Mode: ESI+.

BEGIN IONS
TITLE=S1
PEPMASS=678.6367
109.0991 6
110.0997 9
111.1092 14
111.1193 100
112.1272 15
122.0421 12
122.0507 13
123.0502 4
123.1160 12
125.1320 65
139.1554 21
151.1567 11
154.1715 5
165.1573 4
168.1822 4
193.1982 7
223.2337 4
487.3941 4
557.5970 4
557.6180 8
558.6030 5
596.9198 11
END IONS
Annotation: Ion formula probably C43H84NO4+. Much of the strong signal is not assigned to this ion. It comes off at 437 s. Collision energy 20.

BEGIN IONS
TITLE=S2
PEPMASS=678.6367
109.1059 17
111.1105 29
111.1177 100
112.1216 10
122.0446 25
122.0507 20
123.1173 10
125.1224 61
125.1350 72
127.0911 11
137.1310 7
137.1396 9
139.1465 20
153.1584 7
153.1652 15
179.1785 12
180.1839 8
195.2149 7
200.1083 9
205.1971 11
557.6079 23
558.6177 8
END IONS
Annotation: Ion formula probably C43H84NO4+. Much of the strong signal is not assigned to this ion. It comes off at 437 s. Collision energy 20.

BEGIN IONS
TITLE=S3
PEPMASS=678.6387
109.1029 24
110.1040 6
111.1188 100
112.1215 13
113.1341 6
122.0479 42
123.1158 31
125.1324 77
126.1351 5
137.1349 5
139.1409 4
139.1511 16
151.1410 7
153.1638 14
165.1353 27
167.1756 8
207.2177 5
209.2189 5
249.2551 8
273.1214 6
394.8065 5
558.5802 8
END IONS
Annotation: Ion formula probably C43H84NO4+. Much of the strong signal is not assigned to this ion. It comes off at 438 s. Collision energy 20.

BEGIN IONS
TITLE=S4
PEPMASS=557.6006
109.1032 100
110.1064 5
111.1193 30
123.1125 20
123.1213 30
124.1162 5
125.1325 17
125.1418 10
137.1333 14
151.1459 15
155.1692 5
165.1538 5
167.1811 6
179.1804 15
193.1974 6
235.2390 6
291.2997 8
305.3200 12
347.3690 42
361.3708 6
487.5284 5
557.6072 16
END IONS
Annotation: By mass alone: 137.1333 C10H17+, 125.1325 C9H17+. No confident formula. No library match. It comes off at 438 s. Collision energy 20.

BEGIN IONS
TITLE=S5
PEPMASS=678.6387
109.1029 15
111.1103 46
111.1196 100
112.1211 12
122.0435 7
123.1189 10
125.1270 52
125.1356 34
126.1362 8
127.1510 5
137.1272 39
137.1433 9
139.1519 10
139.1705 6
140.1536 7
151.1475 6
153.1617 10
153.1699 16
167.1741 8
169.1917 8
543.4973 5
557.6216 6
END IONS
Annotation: Ion formula probably C43H84NO4+. Much of the strong signal is not assigned to this ion. It comes off at 438 s. Collision energy 20.

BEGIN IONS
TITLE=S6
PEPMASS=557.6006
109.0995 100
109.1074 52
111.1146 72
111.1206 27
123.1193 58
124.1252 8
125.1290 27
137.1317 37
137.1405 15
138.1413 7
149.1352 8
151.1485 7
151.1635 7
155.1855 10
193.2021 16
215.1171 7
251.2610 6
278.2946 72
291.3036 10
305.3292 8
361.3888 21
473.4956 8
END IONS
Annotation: Ion formula probably C40H77+. Much of the strong signal is not assigned to this ion. It comes off at 438 s. Collision energy 20.

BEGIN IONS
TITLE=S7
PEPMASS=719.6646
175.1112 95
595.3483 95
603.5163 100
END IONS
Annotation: Ion formula probably C45H87N2O4+. Another ion of the same compound would help confirm this. It comes off at 439 s. Collision energy 20.

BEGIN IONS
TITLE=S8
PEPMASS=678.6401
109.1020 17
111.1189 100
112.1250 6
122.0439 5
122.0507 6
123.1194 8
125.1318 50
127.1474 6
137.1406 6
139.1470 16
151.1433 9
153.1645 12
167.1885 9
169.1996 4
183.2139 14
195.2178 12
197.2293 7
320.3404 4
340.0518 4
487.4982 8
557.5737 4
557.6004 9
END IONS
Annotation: Ion formula probably C43H84NO4+. This scan alone may not settle the call. Much of the strong signal is not assigned to this ion. It comes off at 439 s. Collision energy 20.

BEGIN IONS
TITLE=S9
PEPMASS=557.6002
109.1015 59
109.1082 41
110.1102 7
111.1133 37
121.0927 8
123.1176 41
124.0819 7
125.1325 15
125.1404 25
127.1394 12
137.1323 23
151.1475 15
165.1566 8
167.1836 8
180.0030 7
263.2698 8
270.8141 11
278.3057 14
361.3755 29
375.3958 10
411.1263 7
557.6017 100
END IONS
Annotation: By mass alone: 151.1475 C11H19+, 137.1323 C10H17+, 125.1325 C9H17+, 123.1176 C9H15+, 109.1015 C8H13+. No confident formula. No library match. It comes off at 439 s. Collision energy 20.

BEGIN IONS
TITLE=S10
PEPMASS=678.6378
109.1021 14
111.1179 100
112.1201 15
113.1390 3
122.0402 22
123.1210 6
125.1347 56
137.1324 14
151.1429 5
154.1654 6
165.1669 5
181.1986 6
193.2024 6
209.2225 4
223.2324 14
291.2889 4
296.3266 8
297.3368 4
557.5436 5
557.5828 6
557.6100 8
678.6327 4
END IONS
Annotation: Ion formula probably C43H84NO4+. Estimated probability 0.61. It comes off at 440 s. Collision energy 20.
Peak formulas, by exact mass: m/z 678.6327 precursor; m/z 137.1324 C10H17+; m/z 111.1179 C8H15+; m/z 109.1021 C8H13+

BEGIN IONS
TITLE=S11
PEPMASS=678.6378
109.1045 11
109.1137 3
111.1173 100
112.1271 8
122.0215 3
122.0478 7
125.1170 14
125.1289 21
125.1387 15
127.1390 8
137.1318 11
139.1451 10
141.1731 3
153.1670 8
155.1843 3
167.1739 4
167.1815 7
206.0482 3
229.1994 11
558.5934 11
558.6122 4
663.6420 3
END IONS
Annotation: Ion formula probably C43H84NO4+. Estimated probability 0.83. It comes off at 440 s. Collision energy 20.
Peak formulas, by exact mass: m/z 137.1318 C10H17+; m/z 111.1173 C8H15+

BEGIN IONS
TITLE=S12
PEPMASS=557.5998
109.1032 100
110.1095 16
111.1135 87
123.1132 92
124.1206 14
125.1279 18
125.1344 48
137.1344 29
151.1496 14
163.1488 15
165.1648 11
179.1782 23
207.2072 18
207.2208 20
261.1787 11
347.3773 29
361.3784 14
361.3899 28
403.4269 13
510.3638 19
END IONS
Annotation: By mass alone: 165.1648 C12H21+, 163.1488 C12H19+. No confident formula. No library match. It comes off at 440 s. Collision energy 20.

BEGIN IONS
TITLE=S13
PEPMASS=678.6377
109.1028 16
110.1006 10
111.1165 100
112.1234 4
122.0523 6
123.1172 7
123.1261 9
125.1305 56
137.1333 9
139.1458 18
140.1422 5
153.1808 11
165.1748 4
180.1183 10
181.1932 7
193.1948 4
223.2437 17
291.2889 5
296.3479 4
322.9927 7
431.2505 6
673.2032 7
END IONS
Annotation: The ion is C43H84NO4+. It comes off at 441 s. Collision energy 20.

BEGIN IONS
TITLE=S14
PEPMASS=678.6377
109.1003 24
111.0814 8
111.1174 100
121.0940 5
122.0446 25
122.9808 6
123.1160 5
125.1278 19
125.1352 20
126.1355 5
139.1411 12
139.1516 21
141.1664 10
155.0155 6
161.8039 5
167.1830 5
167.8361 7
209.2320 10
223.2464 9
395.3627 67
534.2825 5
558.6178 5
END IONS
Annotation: Ion formula probably C43H84NO4+. Estimated probability 0.82. It comes off at 441 s. Collision energy 20.
Peak formulas, by exact mass: m/z 123.1160 C9H15+; m/z 122.0446 C3H8NO4+; m/z 111.1174 C8H15+; m/z 111.0814 C7H11O+; m/z 109.1003 C8H13+

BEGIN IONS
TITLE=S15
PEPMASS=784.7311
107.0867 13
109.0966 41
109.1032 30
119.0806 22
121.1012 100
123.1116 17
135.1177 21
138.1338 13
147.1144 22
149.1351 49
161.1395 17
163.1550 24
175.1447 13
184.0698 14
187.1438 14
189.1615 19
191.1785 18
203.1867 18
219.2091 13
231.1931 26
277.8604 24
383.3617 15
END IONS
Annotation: By mass alone: 163.1550 C6H19N4O+, 161.1395 C6H17N4O+, 135.1177 C10H15+, 121.1012 C9H13+, 119.0806 C4H11N2O2+. No confident formula. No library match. It comes off at 441 s. Collision energy 20.

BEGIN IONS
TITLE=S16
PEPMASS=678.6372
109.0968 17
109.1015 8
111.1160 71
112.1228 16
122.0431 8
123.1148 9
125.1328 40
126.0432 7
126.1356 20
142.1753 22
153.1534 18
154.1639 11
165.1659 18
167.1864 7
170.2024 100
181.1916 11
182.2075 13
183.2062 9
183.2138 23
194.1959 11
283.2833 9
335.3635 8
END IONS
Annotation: Ion formula probably C43H84NO4+. Estimated probability 0.59. It comes off at 441 s. Collision energy 20.
Peak formulas, by exact mass: m/z 125.1328 C9H17+; m/z 111.1160 C8H15+; m/z 109.1015 C8H13+

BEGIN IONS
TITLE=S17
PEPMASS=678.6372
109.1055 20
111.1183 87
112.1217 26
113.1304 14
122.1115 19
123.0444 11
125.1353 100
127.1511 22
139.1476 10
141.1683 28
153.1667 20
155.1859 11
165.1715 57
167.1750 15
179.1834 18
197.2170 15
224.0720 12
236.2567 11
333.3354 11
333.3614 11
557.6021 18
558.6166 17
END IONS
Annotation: Ion formula probably C43H84NO4+. Much of the strong signal is not assigned to this ion. It comes off at 442 s. Collision energy 20.

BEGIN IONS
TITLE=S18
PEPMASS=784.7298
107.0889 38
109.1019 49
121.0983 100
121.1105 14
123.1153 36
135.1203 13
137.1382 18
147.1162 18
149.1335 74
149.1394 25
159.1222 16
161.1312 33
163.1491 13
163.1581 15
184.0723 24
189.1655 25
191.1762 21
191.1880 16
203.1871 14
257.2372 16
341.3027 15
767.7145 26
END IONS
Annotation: By mass alone: 163.1491 C12H19+, 149.1394 C5H17N4O+, 149.1335 C11H17+, 147.1162 C11H15+, 109.1019 C8H13+. No confident formula. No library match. It comes off at 443 s. Collision energy 20.

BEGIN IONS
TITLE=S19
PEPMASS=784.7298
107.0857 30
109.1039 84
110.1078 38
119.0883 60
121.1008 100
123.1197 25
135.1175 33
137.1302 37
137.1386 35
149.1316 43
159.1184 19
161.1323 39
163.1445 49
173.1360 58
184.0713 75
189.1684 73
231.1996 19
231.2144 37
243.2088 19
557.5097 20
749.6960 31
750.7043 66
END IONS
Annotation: Mass differences fit H2O + NH3 to 749.6960. By mass alone: 161.1323 C12H17+, 135.1175 C10H15+, 121.1008 C9H13+, 107.0857 C8H11+. No confident formula. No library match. It comes off at 443 s. Collision energy 20.

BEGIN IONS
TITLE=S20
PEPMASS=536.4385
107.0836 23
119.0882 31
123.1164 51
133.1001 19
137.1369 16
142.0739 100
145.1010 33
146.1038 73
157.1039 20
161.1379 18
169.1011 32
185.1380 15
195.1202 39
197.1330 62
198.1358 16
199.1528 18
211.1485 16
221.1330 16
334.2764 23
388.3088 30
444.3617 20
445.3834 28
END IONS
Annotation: By mass alone: 169.1011 C13H13+, 145.1010 C11H13+, 123.1164 C9H15+. No confident formula. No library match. It comes off at 443 s. Collision energy 20.

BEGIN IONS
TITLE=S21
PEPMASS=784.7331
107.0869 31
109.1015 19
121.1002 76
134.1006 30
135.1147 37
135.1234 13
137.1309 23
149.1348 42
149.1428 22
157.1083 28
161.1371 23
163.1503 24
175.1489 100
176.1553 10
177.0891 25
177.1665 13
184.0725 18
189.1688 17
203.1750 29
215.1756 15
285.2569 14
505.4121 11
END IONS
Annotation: By mass alone: 109.1015 C8H13+. No confident formula. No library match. It comes off at 443 s. Collision energy 20.

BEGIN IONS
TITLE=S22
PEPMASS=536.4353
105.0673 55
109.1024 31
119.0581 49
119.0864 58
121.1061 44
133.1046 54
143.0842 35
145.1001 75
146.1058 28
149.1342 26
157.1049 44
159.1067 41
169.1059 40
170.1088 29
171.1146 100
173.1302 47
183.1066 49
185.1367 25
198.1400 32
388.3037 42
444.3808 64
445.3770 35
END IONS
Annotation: By mass alone: 119.0864 C9H11+. No confident formula. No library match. It comes off at 444 s. Collision energy 20.

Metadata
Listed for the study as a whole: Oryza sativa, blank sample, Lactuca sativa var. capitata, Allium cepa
MS platform: Waters Xevo G2 Q-Tof
This injection: organism: Zingiber officinale; tissue: leaf, stem
Data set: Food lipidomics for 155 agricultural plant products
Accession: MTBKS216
